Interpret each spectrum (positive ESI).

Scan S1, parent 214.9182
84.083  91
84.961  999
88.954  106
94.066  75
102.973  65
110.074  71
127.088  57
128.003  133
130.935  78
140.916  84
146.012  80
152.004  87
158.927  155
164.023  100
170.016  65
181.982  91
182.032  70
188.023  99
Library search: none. No formula scored well. It comes off at 14 s.

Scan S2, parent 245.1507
69.071  51
70.067  84
84.044  60 C4H6NO+
84.081  87 C5H10N+
86.060  377 C4H8NO+
86.098  377 C5H12N+
100.075  51 C5H10NO+
110.073  66
114.092  44 C6H12NO+
120.081  50 C8H10N+
132.066  999 C5H10NO3+
147.115  41 C6H15N2O2+
183.073  48
207.090  53
[M+H]+ of C11H20N2O4; a weak lead is CC(C)CC(N)C(=O)N1CC(O)CC1C(=O)O or something close to it. Likely class: Carboxylic acids and derivatives. It comes off at 28 s.
Candidates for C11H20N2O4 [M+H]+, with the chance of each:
- CC(C)CC(N)C(=O)N1CC(O)CC1C(=O)O (67%)
- isoleucyl-hydroxyproline, CCC(C)C(N)C(=O)N1CC(O)CC1C(=O)O (13%)
- none of these (20%)

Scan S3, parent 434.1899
86.061  159 C4H8NO+
112.040  56 C5H6NO2+
127.087  129 C6H11N2O+
151.088  55 C8H11N2O+
159.061  66
169.099  433 C8H13N2O2+
173.093  120 C7H13N2O3+
201.070  283 C8H13N2O2S+
231.134  136 C10H19N2O4+
240.173  96 C12H22N3O2+
257.196  79
272.144  88 C12H22N3O2S+
306.131  134
323.158  184 C12H27N4O2S2+
374.170  95 C15H28N5O2S2+
392.178  198
416.179  137 C17H30N5O3S2+
434.189  999 precursor
Ion C17H32N5O4S2+, likely [M+H]+ of C17H31N5O4S2; structure open. This scan alone may not settle the call. It comes off at 30 s.

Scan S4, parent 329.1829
70.066  71 C4H8N+
103.057  27
116.071  22
120.082  999 C8H10N+
121.085  63
127.087  153 C6H11N2O+
129.102  67 C6H13N2O+
149.060  63 C9H9O2+
155.082  251 C7H11N2O2+
156.085  25
157.097  23
166.087  437 C9H12NO2+
223.043  31
Ion C14H25N4O5+, likely [M+H]+ of C14H24N4O5; structure open. Likely class: Polypeptides. This scan alone may not settle the call. It comes off at 36 s.
Candidates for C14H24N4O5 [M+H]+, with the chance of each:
- CC(C)C(NC(=O)CNC(=O)C1CCCN1)C(=O)NCC(=O)O (in silico) (20%)
- none of these (80%)

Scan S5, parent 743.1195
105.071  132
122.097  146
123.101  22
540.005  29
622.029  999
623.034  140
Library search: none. No formula scored well. Low-mass fragments fit 122.097 C8H12N+, 105.071 C8H9+. It comes off at 48 s.

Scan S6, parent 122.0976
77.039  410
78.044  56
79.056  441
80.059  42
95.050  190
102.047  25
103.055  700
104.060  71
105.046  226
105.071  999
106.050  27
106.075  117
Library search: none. No formula scored well. Losses from the precursor: NH3 to 105.071, C2H7N to 77.039. Low-mass fragments fit 105.071 C8H9+, 79.056 C6H7+, 77.039 C6H5+. It comes off at 49 s.

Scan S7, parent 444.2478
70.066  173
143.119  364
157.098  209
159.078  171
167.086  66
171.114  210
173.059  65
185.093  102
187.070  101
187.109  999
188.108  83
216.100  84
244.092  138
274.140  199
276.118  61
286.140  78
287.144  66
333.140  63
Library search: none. No formula scored well. Low-mass fragments fit 70.066 C4H8N+. Often a marker: 70.066 (proline immonium); isomers are possible. It comes off at 52 s.

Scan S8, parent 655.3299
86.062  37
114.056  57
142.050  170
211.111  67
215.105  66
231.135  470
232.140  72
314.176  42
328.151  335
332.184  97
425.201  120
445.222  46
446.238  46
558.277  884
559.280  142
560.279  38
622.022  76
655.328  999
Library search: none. No formula scored well. Low-mass fragments fit 142.050 C6H8NO3+, 114.056 C5H8NO2+. It comes off at 71 s.

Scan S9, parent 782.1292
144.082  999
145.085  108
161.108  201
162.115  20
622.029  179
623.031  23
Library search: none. No formula scored well. Low-mass fragments fit 161.108 C10H13N2+, 144.082 C10H10N+. It comes off at 93 s.

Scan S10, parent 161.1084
91.055  52 C7H7+
115.056  167 C9H7+
117.070  225 C9H9+
118.071  31
127.055  55
128.052  32
132.083  21
142.066  28
143.074  396 C10H9N+•
144.081  999 C10H10N+
145.066  37
145.085  97
155.061  98
[M+H]+ of C10H12N2, probably Tryptamine, NCCc1c[nH]c2ccccc12. Likely class: Indoles and derivatives. It comes off at 94 s.
Candidates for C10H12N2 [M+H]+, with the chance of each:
- Tryptamine, NCCc1c[nH]c2ccccc12 (83%)
- none of these (17%)

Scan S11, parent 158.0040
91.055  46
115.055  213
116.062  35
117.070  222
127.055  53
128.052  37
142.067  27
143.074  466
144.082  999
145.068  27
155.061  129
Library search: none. No formula scored well. It comes off at 99 s.

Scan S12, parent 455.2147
70.067  33
116.072  127 C5H10NO2+
127.088  40 C6H11N2O+
166.051  43 C8H8NO3+
169.136  38
171.077  40
195.078  850 C9H11N2O3+
196.080  83
213.089  28
223.071  999 C10H11N2O4+
224.075  142
232.144  44
260.138  34
276.133  30
294.147  62 C14H20N3O4+
295.150  28
322.142  78 C15H20N3O5+
414.242  29
Best ion formula, uncertain: C20H31N4O8+. The call may need more than this one scan. It comes off at 125 s.
Candidates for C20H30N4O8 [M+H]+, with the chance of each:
- CC(C)C(NC(=O)C1CCCN1C(=O)C(CCC(=O)O)NC(=O)C1CCC(=O)N1)C(=O)O (in silico) (13%)
- none of these (87%)

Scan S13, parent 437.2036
70.068  78
116.070  132 C5H10NO2+
120.081  38
129.102  67 C6H13N2O+
140.071  59 C7H10NO2+
166.051  47 C8H8NO3+
167.083  62 C8H11N2O2+
195.077  951 C9H11N2O3+
196.081  149
203.105  87 C8H15N2O4+
211.143  58
213.091  39
223.072  999 C10H11N2O4+
224.074  93
232.141  73
244.165  52
257.063  40
294.145  76
Best ion formula, uncertain: C20H29N4O7+. It comes off at 154 s.

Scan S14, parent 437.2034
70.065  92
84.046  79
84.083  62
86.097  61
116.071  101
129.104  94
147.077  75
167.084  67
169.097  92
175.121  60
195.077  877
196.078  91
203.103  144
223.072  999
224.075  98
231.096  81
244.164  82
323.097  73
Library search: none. No formula scored well. Low-mass fragments fit 147.077 C5H11N2O3+, 129.104 C6H13N2O+, 116.071 C5H10NO2+, 86.097 C5H12N+, 70.065 C4H8N+. It comes off at 155 s.

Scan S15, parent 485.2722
70.065  58 C4H8N+
72.083  81
116.071  83 C5H10NO2+
129.104  889 C6H13N2O+
130.105  96
155.082  50 C7H11N2O2+
157.098  748 C7H13N2O2+
158.101  92
169.099  52 C8H13N2O2+
173.093  999 C7H13N2O3+
174.095  114
183.149  90
211.145  44 C11H19N2O2+
214.120  839 C9H16N3O3+
215.123  82
267.185  136
285.192  324 C13H25N4O3+
313.188  88 C14H25N4O4+
Ion C21H37N6O7+, likely [M+H]+ of C21H36N6O7; structure open. Likely class: Polypeptides. It comes off at 163 s.
Candidates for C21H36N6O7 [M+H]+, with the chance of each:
- CC(C)C(NC(=O)CN)C(=O)NCC(=O)NC(C(=O)N1CCCC1C(=O)NCC(=O)O)C(C)C (in silico) (19%)
- none of these (81%)

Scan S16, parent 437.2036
72.082  28
116.071  156 C5H10NO2+
120.084  22
129.104  30
149.070  26
161.072  44 C9H9N2O+
166.050  24
167.083  37
173.092  36
195.077  949 C9H11N2O3+
196.080  128
199.108  25
213.087  33
223.072  999 C10H11N2O4+
224.077  112
232.149  27
294.143  59
322.138  28
Best ion formula, uncertain: C20H29N4O7+. It comes off at 166 s.

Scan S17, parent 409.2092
86.098  439 C5H12N+
116.072  87
119.050  96 C8H7O+
129.106  111
136.076  999 C8H10NO+
141.104  330 C7H13N2O+
155.119  526 C8H15N2O+
165.054  110 C7H7N3O2+•
166.087  139 C9H12NO2+
171.079  83
182.079  106 C4H12N3O5+
183.115  403 C9H15N2O2+
200.140  613 C9H18N3O2+
201.124  90 C9H17N2O3+
201.143  113
211.107  91
220.068  83
247.129  178 C10H19N2O5+
[M+H]+ of C19H28N4O6; a weak lead is Asn-Leu-Tyr, CC(C)CC(NC(=O)C(N)CC(N)=O)C(=O)NC(Cc1ccc(O)cc1)C(=O)O or something close to it. Likely class: Polypeptides. It comes off at 166 s.
Candidates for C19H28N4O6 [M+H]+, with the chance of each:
- Asn-Leu-Tyr, CC(C)CC(NC(=O)C(N)CC(N)=O)C(=O)NC(Cc1ccc(O)cc1)C(=O)O (42%)
- Asn-Ile-Tyr, CCC(C)C(NC(=O)C(N)CC(N)=O)C(=O)NC(Cc1ccc(O)cc1)C(=O)O (10%)
- none of these (48%)

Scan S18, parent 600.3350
70.066  108 C4H8N+
129.105  111
157.098  139 C7H13N2O2+
171.115  137
185.094  190 C8H13N2O3+
187.108  999 C8H15N2O3+
228.135  280 C10H18N3O3+
274.139  490 C9H18N6O4+•
283.139  118
297.159  126
299.209  278 C14H27N4O3+
301.152  181
315.168  116
327.200  117 C10H27N6O6+
386.241  128
396.228  101
414.235  168
600.334  142 precursor
Ion C26H46N7O9+, likely [M+H]+ of C26H45N7O9; structure open. This scan alone may not settle the call. It comes off at 168 s.

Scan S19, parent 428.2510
70.067  31
72.082  127 C4H10N+
86.097  82 C5H12N+
116.072  209 C5H10NO2+
129.103  999 C6H13N2O+
130.107  45
143.120  128 C7H15N2O+
157.098  748 C7H13N2O2+
169.098  54 C8H13N2O2+
171.113  141
183.151  94 C10H19N2O+
200.139  49
214.119  752 C9H16N3O3+
215.120  43
228.136  126 C10H18N3O3+
267.183  83
285.192  156 C13H25N4O3+
313.226  62 C15H29N4O3+
[M+H]+ of C19H33N5O6; a weak lead is CC(C)C(NC(=O)CN)C(=O)NCC(=O)NC(C(=O)N1CCCC1C(=O)O)C(C)C or something close to it. Likely class: Polypeptides. It comes off at 171 s.
Candidates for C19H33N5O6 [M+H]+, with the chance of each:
- CC(C)C(NC(=O)CN)C(=O)NCC(=O)NC(C(=O)N1CCCC1C(=O)O)C(C)C (59%)
- none of these (41%)

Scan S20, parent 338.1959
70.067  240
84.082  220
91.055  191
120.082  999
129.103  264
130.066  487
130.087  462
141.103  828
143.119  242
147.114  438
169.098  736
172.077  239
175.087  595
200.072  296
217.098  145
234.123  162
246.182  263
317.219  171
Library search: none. Ranked ion formulas (unconfirmed): C14H24N7O3+ (92% of fragment height). Low-mass fragments fit 143.119 C7H15N2O+, 130.066 C9H8N+, 120.082 C8H10N+, 91.055 C7H7+, 84.082 C5H10N+. Often a marker: 130.066 (indole methylene), 120.082 (phenylalanine immonium), 91.055 (benzyl or tropylium); isomers are possible. It comes off at 173 s.

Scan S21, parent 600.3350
72.082  65
86.062  109
116.071  73 C5H10NO2+
129.104  62 C6H13N2O+
143.081  250 C6H11N2O2+
155.083  94 C7H11N2O2+
157.100  103
171.077  576 C7H11N2O3+
172.080  81
173.093  106 C7H13N2O3+
175.110  143
242.150  172 C11H20N3O3+
270.146  363 C12H20N3O4+
271.148  69
345.177  999
346.180  186
426.237  72 C19H32N5O6+
508.261  63
Ion C26H46N7O9+, likely [M+H]+ of C26H45N7O9; structure open. It comes off at 181 s.

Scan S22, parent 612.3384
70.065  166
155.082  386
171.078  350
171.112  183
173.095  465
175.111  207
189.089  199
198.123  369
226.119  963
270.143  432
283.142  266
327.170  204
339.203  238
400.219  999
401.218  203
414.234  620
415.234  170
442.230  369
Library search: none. No formula scored well. Low-mass fragments fit 70.065 C4H8N+. Often a marker: 70.065 (proline immonium); isomers are possible. It comes off at 188 s.

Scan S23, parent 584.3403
70.066  185 C4H8N+
72.082  82 C4H10N+
86.097  52 C5H12N+
127.087  94 C6H11N2O+
129.103  120 C6H13N2O+
155.083  761 C7H11N2O2+
157.098  168 C7H13N2O2+
175.109  136 C7H15N2O3+
226.157  168 C11H20N3O2+
232.131  139
254.152  406 C12H20N3O3+
255.153  72
256.160  55
329.182  999
330.186  217
428.254  70
481.317  54 C23H41N6O5+
509.310  82 C24H41N6O6+
Ion C26H46N7O8+, likely [M+H]+ of C26H45N7O8; structure open. Likely class: Polypeptides. It comes off at 189 s.
Candidates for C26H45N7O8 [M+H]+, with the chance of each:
- CC(C)C(NC(=O)CNC(=O)C1CCCN1C(=O)C(NC(=O)C(NC(=O)CN)C(C)C)C(C)C)C(=O)NCC(=O)O (in silico) (15%)
- none of these (85%)

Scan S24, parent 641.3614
129.103  233 C6H13N2O+
155.082  291 C7H11N2O2+
157.099  197 C7H13N2O2+
175.109  54 C7H15N2O3+
189.088  47
214.120  270 C9H16N3O3+
215.124  45
226.156  93 C11H20N3O2+
232.129  43
254.151  220 C12H20N3O3+
285.194  202 C13H25N4O3+
311.171  48
313.186  82
329.183  999
330.185  153
410.242  40
566.327  55
641.358  100 precursor
[M+H]+ of C28H48N8O9; a weak lead is CC(C)C(NC(=O)CN)C(=O)NCC(=O)NC(C(=O)N1CCCC1C(=O)NCC(=O)NC(C(=O)NCC(=O)O)C(C)C)C(C)C or something close to it. Likely class: Polypeptides. It comes off at 192 s.
Candidates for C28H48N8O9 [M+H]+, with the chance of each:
- CC(C)C(NC(=O)CN)C(=O)NCC(=O)NC(C(=O)N1CCCC1C(=O)NCC(=O)NC(C(=O)NCC(=O)O)C(C)C)C(C)C (60%)
- none of these (40%)

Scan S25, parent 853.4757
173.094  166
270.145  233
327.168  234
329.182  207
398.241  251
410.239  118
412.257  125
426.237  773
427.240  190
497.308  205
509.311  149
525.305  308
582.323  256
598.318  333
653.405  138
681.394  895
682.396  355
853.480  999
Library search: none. No formula scored well. It comes off at 201 s.

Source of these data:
Source: Acinonyx jubatus
Mass spectrometer: maXis
Sample metadata: material: feces; treatment: diet transition phase 3; method: C18 UHPLC, maXis Q-TOF, positive mode; extract: 50% methanol
Study: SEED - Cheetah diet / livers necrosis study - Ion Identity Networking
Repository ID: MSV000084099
